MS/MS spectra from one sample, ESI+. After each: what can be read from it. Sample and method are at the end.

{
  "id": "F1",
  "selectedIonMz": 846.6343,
  "msms": [[846.635, 66, "C50H89NO7P+ (precursor)"], [844.622, 38], [791.587, 51], [790.591, 29], [790.561, 22], [789.572, 80], [788.557, 51, "C46H79NO7P+ (loss of C4H10)"], [787.556, 81], [785.547, 72], [784.558, 23], [783.564, 16], [782.556, 35], [781.562, 18], [780.547, 76], [721.473, 21], [665.583, 17], [663.551, 27], [661.550, 20], [643.601, 19], [639.571, 19], [245.057, 15], [186.125, 15], [185.076, 42], [184.138, 16], [184.072, 1000], [146.981, 27], [104.107, 17], [86.098, 36]]
}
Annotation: A weak lead: PC O-42:7, C50H88NO7P, [M+H]+. A better scan would help confirm this. RT = 788 s

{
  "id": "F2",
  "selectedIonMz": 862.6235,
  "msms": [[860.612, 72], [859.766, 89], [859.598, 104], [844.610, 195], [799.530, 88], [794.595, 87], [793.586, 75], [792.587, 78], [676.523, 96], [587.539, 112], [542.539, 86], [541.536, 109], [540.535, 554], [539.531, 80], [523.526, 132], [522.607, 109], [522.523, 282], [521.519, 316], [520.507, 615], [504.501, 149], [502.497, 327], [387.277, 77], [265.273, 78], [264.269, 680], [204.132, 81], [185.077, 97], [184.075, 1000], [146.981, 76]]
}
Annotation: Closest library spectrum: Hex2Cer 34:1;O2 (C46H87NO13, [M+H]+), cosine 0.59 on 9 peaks; too weak to name it. RT = 789 s

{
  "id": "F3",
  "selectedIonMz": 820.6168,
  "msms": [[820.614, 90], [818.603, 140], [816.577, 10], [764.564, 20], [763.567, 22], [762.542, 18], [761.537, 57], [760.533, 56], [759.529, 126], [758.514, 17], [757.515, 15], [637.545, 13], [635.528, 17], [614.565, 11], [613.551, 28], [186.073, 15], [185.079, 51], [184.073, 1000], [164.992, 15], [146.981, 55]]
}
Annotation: Probably PC O-40:6, C48H86NO7P, as [M+H]+. A better scan would help confirm this. RT = 790 s

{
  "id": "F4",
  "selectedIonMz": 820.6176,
  "msms": [[820.617, 103, "C48H87NO7P+ (precursor)"], [818.607, 154], [817.589, 15], [816.589, 22], [766.576, 13], [765.566, 33], [764.568, 20], [763.559, 54, "C45H80O7P+ (loss of C3H7N)"], [762.543, 22], [761.542, 74], [760.536, 100], [759.524, 168], [758.516, 23], [637.552, 16], [636.537, 22], [635.535, 54, "C36H76O6P+"], [616.577, 14], [615.566, 14], [614.556, 11], [613.551, 30], [516.384, 11], [333.321, 10], [186.076, 13], [185.077, 86], [184.073, 1000], [146.981, 86], [104.109, 10], [86.096, 33]]
}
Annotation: Probably PC O-40:6, C48H86NO7P, as [M+H]+. A better scan would help confirm this. RT = 791 s

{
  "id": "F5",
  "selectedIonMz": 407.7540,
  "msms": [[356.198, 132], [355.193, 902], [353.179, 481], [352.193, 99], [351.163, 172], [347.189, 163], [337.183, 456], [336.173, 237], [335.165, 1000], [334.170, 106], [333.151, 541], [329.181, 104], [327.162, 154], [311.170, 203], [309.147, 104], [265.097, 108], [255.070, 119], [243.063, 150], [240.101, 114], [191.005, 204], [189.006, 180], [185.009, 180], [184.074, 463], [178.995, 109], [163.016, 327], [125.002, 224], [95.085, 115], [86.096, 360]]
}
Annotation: Low-mass fragments fit 95.085 C7H11+, 86.096 C5H12N+. RT = 800 s

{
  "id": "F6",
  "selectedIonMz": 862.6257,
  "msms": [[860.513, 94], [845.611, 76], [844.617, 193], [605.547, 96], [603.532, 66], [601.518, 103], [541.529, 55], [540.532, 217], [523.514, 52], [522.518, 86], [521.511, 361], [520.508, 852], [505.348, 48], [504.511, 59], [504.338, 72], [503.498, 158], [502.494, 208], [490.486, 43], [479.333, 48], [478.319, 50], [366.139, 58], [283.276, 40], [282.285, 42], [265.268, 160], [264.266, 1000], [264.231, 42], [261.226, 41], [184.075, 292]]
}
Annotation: Composition C46H88NO13+; not identified further. A better scan would help confirm this. RT = 803 s

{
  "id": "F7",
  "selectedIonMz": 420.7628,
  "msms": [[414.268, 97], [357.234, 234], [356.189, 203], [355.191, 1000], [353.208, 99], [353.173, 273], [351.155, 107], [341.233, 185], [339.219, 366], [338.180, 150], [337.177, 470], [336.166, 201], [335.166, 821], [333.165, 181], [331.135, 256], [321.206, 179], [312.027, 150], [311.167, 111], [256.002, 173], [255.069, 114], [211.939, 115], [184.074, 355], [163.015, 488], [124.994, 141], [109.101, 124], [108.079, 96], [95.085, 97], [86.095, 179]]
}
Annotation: Low-mass fragments fit 109.101 C8H13+, 95.085 C7H11+. RT = 803 s

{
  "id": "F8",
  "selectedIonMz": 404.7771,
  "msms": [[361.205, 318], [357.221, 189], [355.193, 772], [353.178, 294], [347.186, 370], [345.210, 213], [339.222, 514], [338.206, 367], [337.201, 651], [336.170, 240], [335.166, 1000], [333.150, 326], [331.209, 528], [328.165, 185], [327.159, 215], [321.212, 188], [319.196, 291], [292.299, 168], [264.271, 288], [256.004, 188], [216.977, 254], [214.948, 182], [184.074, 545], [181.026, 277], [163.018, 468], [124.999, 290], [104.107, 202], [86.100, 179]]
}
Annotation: Low-mass fragments fit 104.107 C5H14NO+. Often a marker: 104.107 (choline); isomers are possible. RT = 806 s

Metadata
Organism: Homo sapiens
Mass spectrometer: maXis
This injection: clinical group: cystic fibrosis; method: Bruker maXis Impact II, C18 reversed-phase LC-MS/MS; material: sputum; extract: ethyl acetate and methanol
Project: Longitudinal CF Sputum Samples
